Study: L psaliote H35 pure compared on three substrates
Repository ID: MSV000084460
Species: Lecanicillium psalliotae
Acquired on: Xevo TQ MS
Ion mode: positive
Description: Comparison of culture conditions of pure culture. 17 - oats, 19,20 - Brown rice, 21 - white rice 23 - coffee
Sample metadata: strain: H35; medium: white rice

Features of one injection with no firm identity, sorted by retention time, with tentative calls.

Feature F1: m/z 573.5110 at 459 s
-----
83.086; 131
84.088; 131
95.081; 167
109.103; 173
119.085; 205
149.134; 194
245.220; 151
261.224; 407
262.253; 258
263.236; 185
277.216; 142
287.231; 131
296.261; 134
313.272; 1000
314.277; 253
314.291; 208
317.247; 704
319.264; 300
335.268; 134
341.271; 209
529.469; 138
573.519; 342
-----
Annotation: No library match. Formula: undetermined. Low-mass fragments fit 119.085 C9H11+, 83.086 C6H11+.

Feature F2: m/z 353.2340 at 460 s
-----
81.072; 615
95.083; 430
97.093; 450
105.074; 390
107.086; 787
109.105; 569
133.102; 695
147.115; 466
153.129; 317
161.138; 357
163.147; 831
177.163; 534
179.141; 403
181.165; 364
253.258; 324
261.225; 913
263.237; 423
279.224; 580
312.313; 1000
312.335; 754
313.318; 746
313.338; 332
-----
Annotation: Ion formula probably C20H33O5+. This scan alone may not settle the call. Some main peaks are unassigned, so the spectrum may be mixed.

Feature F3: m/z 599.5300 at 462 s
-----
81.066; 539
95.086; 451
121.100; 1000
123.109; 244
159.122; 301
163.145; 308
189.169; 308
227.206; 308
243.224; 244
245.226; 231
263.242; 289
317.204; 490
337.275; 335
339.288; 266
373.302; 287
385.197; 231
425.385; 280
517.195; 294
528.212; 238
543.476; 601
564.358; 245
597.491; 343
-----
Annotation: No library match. Formula: undetermined. Low-mass fragments fit 95.086 C7H11+.

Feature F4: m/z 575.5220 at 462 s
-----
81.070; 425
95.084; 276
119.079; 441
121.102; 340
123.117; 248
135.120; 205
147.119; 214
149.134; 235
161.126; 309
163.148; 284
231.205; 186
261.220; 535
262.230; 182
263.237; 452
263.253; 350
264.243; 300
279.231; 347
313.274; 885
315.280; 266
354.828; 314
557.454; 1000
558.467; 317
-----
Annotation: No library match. Formula: undetermined. Low-mass fragments fit 163.148 C12H19+, 123.117 C9H15+, 81.070 C6H9+.

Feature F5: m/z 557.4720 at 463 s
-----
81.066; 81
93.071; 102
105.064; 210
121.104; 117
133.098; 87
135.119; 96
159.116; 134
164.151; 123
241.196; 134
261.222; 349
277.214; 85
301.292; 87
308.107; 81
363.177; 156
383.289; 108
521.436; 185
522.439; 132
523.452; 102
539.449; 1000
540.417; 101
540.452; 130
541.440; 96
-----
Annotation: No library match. Formula: undetermined. Low-mass fragments fit 133.098 C5H13N2O2+, 93.071 C7H9+.

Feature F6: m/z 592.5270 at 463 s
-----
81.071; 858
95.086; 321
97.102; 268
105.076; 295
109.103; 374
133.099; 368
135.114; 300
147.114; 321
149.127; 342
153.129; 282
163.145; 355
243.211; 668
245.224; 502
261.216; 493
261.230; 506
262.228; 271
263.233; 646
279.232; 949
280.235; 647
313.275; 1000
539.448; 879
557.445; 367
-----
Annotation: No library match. Formula: undetermined. Low-mass fragments fit 147.114 C6H15N2O2+, 95.086 C7H11+.

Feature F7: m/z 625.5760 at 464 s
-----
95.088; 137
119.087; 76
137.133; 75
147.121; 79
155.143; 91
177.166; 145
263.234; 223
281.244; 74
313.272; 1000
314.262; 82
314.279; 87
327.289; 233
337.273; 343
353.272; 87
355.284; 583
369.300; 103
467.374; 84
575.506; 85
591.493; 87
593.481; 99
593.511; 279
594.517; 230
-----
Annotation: Ion formula probably C39H77O5+. This scan alone may not settle the call.

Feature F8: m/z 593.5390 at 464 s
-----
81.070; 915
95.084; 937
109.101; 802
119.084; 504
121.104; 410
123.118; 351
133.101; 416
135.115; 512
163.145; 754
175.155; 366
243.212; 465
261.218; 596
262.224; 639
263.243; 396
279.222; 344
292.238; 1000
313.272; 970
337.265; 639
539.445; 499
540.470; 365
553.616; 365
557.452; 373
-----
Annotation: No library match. Formula: undetermined. Low-mass fragments fit 163.145 C7H19N2O2+, 109.101 C8H13+, 81.070 C6H9+.

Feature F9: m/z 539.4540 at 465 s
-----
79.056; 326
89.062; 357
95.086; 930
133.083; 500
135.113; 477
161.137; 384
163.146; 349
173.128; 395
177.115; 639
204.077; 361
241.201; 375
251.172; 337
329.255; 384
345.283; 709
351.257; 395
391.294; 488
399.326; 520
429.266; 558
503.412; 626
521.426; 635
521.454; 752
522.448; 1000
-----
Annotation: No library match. Formula: undetermined. Low-mass fragments fit 135.113 C5H15N2O2+, 95.086 C7H11+.

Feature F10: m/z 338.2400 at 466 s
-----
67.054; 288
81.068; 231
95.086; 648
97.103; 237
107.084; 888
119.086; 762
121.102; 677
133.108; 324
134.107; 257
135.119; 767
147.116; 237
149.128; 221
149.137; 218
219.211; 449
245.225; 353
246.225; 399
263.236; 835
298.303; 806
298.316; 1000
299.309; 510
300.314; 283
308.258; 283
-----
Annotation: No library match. Formula: undetermined. Low-mass fragments fit 119.086 C9H11+, 95.086 C7H11+, 67.054 C5H7+.

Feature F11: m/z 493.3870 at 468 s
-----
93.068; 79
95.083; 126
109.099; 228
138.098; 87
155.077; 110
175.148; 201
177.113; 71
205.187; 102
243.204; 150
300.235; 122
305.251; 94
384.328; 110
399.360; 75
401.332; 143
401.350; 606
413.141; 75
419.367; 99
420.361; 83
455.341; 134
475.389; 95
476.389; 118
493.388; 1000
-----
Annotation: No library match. Formula: undetermined.

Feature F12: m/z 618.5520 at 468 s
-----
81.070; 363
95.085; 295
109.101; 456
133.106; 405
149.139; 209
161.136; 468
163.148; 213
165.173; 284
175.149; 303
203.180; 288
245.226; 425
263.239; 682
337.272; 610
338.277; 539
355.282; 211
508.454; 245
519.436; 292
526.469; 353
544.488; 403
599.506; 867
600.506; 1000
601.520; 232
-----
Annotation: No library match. Formula: undetermined. Low-mass fragments fit 109.101 C8H13+, 95.085 C7H11+, 81.070 C6H9+.

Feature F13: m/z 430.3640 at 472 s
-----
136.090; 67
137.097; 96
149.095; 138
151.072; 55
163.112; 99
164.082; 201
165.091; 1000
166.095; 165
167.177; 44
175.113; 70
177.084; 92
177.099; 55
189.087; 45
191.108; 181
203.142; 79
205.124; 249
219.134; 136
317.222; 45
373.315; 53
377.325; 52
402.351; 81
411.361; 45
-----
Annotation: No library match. Ranked ion formulas (unconfirmed): C23H48N3O4+ (score 0.12, explains 67%). Low-mass fragments fit 137.097 C9H13O+.

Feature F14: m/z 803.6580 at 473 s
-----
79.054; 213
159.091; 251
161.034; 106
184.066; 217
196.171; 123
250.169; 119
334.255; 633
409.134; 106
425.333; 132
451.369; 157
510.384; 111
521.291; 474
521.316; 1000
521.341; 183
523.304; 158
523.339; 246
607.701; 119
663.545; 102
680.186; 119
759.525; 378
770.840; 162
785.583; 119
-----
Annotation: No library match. Formula: undetermined. Low-mass fragments fit 159.091 C10H11N2+, 79.054 C6H7+. Possible markers: 159.091 (tryptophan immonium).

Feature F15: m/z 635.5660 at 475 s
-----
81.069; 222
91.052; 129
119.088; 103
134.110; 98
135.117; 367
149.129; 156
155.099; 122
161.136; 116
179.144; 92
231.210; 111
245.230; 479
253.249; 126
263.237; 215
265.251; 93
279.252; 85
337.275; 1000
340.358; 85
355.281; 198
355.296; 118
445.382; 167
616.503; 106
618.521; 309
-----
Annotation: Ion formula probably C40H75O5+. This scan alone may not settle the call.

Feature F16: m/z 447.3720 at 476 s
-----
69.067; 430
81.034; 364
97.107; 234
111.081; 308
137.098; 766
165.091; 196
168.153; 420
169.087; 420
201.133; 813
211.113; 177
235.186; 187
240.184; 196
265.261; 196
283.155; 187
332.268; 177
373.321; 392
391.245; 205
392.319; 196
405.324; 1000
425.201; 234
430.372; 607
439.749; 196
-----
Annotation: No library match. Formula: undetermined. Neutral losses: C3H6 to 405.324. Low-mass fragments fit 111.081 C7H11O+, 81.034 C5H5O+.

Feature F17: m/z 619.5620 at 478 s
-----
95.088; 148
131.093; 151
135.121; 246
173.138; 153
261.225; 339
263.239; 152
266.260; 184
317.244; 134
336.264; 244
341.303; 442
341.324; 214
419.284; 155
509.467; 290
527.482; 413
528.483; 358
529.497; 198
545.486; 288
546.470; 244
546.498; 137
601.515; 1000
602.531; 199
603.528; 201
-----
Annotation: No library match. Formula: undetermined.

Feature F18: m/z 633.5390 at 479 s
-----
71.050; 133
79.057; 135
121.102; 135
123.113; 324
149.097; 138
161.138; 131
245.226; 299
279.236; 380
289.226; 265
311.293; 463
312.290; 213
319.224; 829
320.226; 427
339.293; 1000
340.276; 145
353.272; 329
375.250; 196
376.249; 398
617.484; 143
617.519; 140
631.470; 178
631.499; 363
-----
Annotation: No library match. Formula: undetermined. Low-mass fragments fit 121.102 C9H13+, 71.050 C4H7O+.

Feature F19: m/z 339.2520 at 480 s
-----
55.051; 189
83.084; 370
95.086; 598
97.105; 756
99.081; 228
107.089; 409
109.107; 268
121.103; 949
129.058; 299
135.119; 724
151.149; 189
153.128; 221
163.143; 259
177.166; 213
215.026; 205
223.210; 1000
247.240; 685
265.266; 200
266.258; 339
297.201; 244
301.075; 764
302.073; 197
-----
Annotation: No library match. Formula: undetermined. Low-mass fragments fit 153.128 C10H17O+, 99.081 C6H11O+, 95.086 C7H11+.

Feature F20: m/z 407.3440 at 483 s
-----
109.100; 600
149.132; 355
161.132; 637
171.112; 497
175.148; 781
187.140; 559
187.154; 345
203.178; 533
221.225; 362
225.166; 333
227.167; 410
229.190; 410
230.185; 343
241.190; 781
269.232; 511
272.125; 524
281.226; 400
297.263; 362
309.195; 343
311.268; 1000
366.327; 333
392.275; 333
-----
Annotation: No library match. Formula: undetermined. Low-mass fragments fit 161.132 C12H17+.

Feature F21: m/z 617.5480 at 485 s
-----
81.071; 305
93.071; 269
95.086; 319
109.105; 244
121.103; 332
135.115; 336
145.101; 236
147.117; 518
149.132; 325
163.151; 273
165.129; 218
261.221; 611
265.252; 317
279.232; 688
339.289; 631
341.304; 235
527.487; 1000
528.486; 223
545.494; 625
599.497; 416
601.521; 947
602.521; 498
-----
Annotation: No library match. Formula: undetermined. Low-mass fragments fit 147.117 C11H15+, 145.101 C11H13+, 95.086 C7H11+.

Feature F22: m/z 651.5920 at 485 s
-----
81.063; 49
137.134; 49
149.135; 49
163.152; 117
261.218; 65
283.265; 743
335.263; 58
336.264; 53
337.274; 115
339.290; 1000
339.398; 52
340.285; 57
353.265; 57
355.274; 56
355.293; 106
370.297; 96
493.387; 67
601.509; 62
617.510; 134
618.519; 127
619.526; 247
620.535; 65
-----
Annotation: Ion formula probably C41H79O5+.
